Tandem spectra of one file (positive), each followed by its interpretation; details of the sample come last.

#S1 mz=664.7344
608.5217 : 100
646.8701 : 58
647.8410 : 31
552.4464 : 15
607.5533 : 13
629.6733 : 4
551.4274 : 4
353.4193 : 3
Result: Reads as inorganic or metal-containing ion. It comes off at 77.9 min.

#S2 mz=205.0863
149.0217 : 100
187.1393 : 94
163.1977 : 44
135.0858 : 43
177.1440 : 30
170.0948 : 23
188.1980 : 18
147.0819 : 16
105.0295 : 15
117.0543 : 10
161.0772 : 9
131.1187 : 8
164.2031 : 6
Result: Tentative composition C12H13O3+. This scan alone may not settle the call. Much of the strong signal is not assigned to this ion. It comes off at 78.0 min.

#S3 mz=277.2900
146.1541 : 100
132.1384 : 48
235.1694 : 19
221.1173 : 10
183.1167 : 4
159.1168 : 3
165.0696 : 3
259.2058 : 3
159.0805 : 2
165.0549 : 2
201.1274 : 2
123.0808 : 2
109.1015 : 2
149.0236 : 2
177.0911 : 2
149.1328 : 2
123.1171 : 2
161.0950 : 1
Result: Not annotated. It comes off at 78.7 min.

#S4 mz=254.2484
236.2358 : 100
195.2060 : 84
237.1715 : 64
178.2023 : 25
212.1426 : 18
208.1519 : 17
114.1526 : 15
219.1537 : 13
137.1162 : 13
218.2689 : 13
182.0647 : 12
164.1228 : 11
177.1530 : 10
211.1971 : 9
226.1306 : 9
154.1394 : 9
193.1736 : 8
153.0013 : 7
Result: Tentative composition C16H32NO+. Much of the strong signal is not assigned to this ion. It comes off at 79.0 min.

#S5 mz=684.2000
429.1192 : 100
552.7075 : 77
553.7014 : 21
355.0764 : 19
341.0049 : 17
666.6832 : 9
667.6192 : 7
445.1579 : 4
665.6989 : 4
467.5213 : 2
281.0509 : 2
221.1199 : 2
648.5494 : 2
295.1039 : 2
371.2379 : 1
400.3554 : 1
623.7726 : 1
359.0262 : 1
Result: Reads as siloxane background ion. This scan alone may not settle the call. It comes off at 79.4 min.

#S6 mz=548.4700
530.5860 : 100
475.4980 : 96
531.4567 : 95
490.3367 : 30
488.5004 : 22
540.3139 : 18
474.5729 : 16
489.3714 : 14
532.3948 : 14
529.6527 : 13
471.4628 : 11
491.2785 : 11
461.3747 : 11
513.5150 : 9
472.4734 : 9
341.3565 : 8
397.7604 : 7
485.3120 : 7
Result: Tentative composition C34H62NO4+. This scan alone may not settle the call. Much of the strong signal is not assigned to this ion. It comes off at 79.7 min.

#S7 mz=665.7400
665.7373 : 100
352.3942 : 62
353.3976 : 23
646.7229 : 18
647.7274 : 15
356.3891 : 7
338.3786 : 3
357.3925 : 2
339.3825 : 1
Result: Reads as inorganic or metal-containing ion. This scan alone may not settle the call. It comes off at 80.2 min.

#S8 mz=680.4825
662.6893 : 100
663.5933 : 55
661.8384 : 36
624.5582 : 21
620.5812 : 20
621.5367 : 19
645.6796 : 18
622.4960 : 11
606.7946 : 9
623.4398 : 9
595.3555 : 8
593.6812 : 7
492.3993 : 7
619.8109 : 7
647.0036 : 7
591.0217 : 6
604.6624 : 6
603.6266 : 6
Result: Tentative composition C42H67NO4P+. Another ion of the same compound would help confirm this. It comes off at 80.4 min.

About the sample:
Organism or sample type: Homo sapiens
Mass spectrometer: LTQ Orbitrap Velos
Preparation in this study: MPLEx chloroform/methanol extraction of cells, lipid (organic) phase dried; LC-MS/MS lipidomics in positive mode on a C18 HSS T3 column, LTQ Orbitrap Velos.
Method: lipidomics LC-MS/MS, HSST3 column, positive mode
Treatment: icMERS-CoV infection
Time: 12 h
Material: primary lung fibroblasts
Study: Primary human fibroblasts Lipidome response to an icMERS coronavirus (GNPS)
